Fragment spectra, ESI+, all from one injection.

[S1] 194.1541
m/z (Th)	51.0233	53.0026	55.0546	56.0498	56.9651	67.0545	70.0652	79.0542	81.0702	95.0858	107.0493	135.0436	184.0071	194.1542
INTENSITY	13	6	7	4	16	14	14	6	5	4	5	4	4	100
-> Ion formula probably C12H20NO+. Observed at 10.0 min.
Fragment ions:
  51.0233 = C4H3+
  53.0026 = C3HO+
  55.0546 = C4H7+
  56.0498 = C3H6N+
  67.0545 = C5H7+
  70.0652 = C4H8N+
  79.0542 = C6H7+
  81.0702 = C6H9+
  95.0858 = C7H11+ loss of C5H9NO
  107.0493 = C7H7O+ loss of C5H13N
  194.1542 = C12H20NO+ (precursor)

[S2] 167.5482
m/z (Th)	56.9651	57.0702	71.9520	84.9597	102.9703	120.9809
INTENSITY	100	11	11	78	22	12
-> Likely inorganic or metal-containing ion. Observed at 10.0 min.

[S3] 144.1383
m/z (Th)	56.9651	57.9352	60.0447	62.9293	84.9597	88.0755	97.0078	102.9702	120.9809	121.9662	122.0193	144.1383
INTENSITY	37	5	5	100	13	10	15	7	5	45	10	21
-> Ion C8H18NO+, likely [M+H]+ of C8H17NO; structure open. Much of the strong signal is not assigned to this ion. Observed at 10.0 min.

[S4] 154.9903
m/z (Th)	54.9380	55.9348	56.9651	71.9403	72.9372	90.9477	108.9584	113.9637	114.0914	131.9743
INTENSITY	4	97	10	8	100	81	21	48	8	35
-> Likely inorganic or metal-containing ion. Observed at 10.0 min.

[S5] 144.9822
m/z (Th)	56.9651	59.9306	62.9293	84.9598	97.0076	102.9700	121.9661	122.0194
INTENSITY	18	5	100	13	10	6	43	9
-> Likely inorganic or metal-containing ion. This scan alone may not settle the call. Observed at 10.0 min.

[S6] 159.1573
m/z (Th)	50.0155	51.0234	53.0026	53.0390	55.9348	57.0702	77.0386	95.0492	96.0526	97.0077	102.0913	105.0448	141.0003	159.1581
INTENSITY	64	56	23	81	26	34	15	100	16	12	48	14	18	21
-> Not annotated. Observed at 10.0 min.

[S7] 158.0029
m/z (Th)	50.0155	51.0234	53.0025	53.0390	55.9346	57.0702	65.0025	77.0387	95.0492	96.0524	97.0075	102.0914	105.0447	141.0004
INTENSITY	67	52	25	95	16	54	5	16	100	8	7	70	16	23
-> Unknown. Observed at 10.0 min.

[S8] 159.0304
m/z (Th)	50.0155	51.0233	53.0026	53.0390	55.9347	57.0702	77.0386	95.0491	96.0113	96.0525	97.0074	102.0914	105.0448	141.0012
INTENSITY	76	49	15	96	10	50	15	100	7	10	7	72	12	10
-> Ion formula C6H8NO2S+; adduct and structure open. Class: Benzene and substituted derivatives. The selected precursor is its M+1 isotope peak. Observed at 10.0 min.

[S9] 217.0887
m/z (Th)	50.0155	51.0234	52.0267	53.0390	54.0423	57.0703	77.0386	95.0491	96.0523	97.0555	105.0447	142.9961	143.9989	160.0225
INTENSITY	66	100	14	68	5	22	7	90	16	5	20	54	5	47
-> Low-mass fragments fit 95.0491 C6H7O+, 57.0703 C4H9+, 53.0390 C4H5+, 51.0234 C4H3+. Ranked ion formulas (unconfirmed): C10H17O3S+ 0.14. Observed at 10.0 min.

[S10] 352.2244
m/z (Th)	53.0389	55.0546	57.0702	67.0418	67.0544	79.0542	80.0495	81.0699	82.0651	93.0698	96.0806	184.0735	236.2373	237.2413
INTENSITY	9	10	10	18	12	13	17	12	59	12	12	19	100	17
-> Ion formula C16H35NO5P+; adduct and structure open. Observed at 10.0 min.
Fragment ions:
  53.0389 = C4H5+
  55.0546 = C4H7+
  57.0702 = C4H9+
  67.0544 = C5H7+
  79.0542 = C6H7+
  80.0495 = C5H6N+
  81.0699 = C6H9+
  82.0651 = C5H8N+
  93.0698 = C7H9+
  96.0806 = C6H10N+
  184.0735 = C5H15NO4P+

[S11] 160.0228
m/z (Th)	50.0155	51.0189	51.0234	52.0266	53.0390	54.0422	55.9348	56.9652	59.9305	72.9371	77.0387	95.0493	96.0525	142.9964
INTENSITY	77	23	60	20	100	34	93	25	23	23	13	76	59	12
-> Losses from the precursor: NH3 to 142.9964. Observed at 10.1 min.

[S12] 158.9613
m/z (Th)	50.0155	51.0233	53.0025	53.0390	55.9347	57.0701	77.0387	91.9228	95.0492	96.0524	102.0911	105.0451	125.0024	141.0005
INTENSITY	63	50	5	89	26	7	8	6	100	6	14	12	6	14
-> No annotation. Observed at 10.1 min.

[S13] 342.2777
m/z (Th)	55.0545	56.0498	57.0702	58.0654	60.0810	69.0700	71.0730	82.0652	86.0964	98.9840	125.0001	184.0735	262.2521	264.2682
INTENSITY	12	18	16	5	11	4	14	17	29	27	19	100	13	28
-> Low-mass fragments fit 86.0964 C5H12N+, 82.0652 C5H8N+, 60.0810 C3H10N+, 57.0702 C4H9+, 56.0498 C3H6N+, 55.0545 C4H7+. Observed at 10.1 min.

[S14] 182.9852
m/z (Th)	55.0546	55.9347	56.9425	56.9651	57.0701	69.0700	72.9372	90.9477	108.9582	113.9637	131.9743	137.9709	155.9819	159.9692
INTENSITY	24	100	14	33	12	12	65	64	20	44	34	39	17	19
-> Likely inorganic or metal-containing ion. Observed at 10.1 min.

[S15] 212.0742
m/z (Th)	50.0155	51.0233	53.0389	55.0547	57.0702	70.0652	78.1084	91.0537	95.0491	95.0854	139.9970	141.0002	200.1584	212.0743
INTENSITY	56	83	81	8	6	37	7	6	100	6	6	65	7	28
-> Ion formula probably C10H14NO2S+. Observed at 10.1 min.
Possible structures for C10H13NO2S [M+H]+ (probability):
  1-(benzenesulfonyl)pyrrolidine, O=S(=O)(c1ccccc1)N1CCCC1 (0.44)
  not listed (0.56)
Fragment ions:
  50.0155 = C4H2+•
  51.0233 = C4H3+
  53.0389 = C4H5+
  55.0547 = C4H7+
  57.0702 = C4H9+
  70.0652 = C4H8N+
  91.0537 = C7H7+
  95.0491 = C6H7O+
  95.0854 = C7H11+
  141.0002 = C6H5O2S+ loss of C4H9N
  212.0743 = C10H14NO2S+ (precursor)

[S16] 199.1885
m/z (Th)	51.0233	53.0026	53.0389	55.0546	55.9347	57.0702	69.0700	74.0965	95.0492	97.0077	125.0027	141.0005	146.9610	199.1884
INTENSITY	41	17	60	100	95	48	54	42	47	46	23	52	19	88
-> Ion C12H24NO+, likely [M+H]+ of C12H23NO; structure open. The selected precursor is its M+1 isotope peak. Observed at 10.1 min.

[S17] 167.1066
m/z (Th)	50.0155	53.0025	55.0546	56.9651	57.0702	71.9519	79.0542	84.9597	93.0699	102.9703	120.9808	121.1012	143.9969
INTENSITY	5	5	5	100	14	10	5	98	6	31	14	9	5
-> Ion formula probably C10H15O2+. This spectrum alone may not be enough to confirm it. Much of the strong signal is not assigned to this ion. Observed at 10.1 min.

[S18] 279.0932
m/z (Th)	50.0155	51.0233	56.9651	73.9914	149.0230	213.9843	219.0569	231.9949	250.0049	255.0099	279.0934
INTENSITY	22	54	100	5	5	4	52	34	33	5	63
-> Ion formula C18H16OP+; adduct and structure open. Much of the strong signal is not assigned to this ion. Observed at 10.2 min.

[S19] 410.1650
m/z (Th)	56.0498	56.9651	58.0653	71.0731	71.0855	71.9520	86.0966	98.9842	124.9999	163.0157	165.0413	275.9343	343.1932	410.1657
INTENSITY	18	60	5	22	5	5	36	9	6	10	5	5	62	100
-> Low-mass fragments fit 86.0966 C5H12N+, 71.0855 C5H11+, 58.0653 C3H8N+, 56.0498 C3H6N+. Observed at 10.2 min.

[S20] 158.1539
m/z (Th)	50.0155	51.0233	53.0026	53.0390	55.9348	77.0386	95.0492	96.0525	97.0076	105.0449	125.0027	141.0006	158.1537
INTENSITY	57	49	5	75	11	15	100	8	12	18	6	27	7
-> Ion formula probably C9H20NO+. This spectrum alone may not be enough to confirm it. Observed at 10.2 min.

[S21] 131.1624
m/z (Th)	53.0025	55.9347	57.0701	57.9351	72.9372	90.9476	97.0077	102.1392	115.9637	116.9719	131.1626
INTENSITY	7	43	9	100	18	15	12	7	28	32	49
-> Likely inorganic or metal-containing ion. Observed at 10.2 min.

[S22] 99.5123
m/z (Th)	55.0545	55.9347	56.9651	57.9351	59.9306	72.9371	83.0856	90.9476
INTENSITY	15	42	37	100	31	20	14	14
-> Unknown. Observed at 10.2 min.

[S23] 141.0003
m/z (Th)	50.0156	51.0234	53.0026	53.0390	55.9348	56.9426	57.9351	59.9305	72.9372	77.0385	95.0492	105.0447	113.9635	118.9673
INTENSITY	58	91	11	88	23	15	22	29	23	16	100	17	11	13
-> Ion formula C6H5O2S+; adduct and structure open. Class: Benzene and substituted derivatives. Observed at 10.2 min.
Fragment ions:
  50.0156 = C4H2+•
  51.0234 = C4H3+ loss of C2H2O2S
  53.0026 = C3HO+ loss of C3H4OS
  53.0390 = C4H5+ loss of C2O2S
  77.0385 = C6H5+ loss of O2S

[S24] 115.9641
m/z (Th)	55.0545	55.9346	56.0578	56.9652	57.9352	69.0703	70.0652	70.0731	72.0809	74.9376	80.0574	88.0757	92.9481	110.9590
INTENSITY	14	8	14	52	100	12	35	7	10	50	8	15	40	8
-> Reads as nickel adduct ion (NiC2H4NO+). Observed at 10.2 min.

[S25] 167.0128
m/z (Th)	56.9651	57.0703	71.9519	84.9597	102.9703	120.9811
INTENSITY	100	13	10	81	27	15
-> Likely inorganic or metal-containing ion. Observed at 10.2 min.

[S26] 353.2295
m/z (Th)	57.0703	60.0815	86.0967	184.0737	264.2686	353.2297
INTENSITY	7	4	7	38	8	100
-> Low-mass fragments fit 86.0967 C5H12N+, 60.0815 C3H10N+, 57.0703 C4H9+. Observed at 10.2 min.

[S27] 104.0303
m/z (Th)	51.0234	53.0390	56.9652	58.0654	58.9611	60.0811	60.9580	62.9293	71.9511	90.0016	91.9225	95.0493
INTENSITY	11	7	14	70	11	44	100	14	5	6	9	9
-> Unknown. Observed at 10.2 min.

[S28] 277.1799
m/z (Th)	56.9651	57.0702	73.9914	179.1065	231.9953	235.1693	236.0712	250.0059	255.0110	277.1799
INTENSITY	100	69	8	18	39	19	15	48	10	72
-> Ion C17H25O3+, likely [M+H]+ of C17H24O3; structure open. Much of the strong signal is not assigned to this ion. Observed at 10.3 min.

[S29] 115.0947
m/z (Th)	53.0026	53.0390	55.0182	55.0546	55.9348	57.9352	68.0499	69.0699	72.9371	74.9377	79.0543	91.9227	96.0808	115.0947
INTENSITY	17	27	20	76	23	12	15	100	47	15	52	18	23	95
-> [M+H]+ of C6H11NO; best candidate, uncertain: Caprolactam, OC1=NCCCCC1. The selected precursor is its M+1 isotope peak. Observed at 10.3 min.

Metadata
Organism: Homo sapiens
Mass spectrometer: Q Exactive
Study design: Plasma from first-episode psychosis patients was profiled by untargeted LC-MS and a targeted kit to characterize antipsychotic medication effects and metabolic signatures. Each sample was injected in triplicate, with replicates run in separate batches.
Material: plasma
Clinical group: first episode psychosis
Title: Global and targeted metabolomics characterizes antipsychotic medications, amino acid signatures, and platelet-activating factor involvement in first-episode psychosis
